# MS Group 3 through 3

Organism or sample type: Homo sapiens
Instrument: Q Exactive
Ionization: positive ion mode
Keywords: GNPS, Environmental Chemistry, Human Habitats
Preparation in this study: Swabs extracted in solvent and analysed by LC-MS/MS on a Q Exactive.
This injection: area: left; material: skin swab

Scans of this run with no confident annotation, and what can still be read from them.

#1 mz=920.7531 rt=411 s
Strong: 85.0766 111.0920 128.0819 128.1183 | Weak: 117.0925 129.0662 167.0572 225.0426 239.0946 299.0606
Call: Low-mass fragments fit 129.0662 C5H9N2O2+, 128.1183 C6H14N3+, 128.0819 C5H10N3O+, 111.0920 C6H11N2+, 85.0766 C4H9N2+. No formula scored well. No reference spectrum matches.

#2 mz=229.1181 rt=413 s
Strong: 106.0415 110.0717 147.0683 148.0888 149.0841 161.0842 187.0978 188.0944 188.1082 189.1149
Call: Low-mass fragments fit 110.0717 C5H8N3+. No formula scored well. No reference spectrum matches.

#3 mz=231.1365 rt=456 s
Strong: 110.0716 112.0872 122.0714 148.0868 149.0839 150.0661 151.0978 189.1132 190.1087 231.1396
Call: Low-mass fragments fit 148.0868 C8H10N3+, 122.0714 C6H8N3+, 112.0872 C5H10N3+, 110.0716 C5H8N3+. No formula scored well. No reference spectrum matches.

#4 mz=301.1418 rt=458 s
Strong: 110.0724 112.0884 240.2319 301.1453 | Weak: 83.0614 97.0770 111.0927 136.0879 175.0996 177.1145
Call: Low-mass fragments fit 97.0770 C5H9N2+. No formula scored well. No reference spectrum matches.

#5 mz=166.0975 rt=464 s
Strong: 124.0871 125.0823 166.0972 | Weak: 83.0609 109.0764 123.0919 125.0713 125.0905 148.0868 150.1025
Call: Ion C8H12N3O+, likely [M+H]+ of C8H11N3O; structure open. Confidence 0.89.
Peak assignments: 166.0972 C8H12N3O+ precursor; 148.0868 C8H10N3+ (H2O lost); 125.0713 C6H9N2O+ (C2H3N lost); 124.0871 C6H10N3+ (C2H2O lost); 109.0764 C6H9N2+ (C2H3NO lost); 83.0609 C4H7N2+ (C4H5NO lost)
Ranked candidates for C8H11N3O [M+H]+: N-(2,5-dimethylpyrimidin-4-yl)acetamide, CC(=O)Nc1nc(C)ncc1C (in silico) 9%; CC(=O)Nc1cnc(C)nc1C (in silico) 4%; CC(=O)Nc1nc(C)cnc1C (in silico) 4%; other 83%

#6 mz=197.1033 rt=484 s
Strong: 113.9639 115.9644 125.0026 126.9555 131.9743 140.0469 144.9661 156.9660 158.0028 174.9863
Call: Ion formula probably C8H13N4O2+. Another ion of the same compound would help confirm this. Some main peaks are unassigned, so the spectrum may be mixed.

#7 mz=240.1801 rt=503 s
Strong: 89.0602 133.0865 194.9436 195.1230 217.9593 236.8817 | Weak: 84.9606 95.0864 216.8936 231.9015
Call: Ion C10H26NO5+, likely [M+NH4]+ of C10H22O5; structure open. Some main peaks are unassigned, so the spectrum may be mixed.

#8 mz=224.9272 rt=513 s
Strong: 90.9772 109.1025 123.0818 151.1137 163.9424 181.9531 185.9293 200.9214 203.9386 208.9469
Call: Likely inorganic or metal-containing ion. Confidence 0.80.
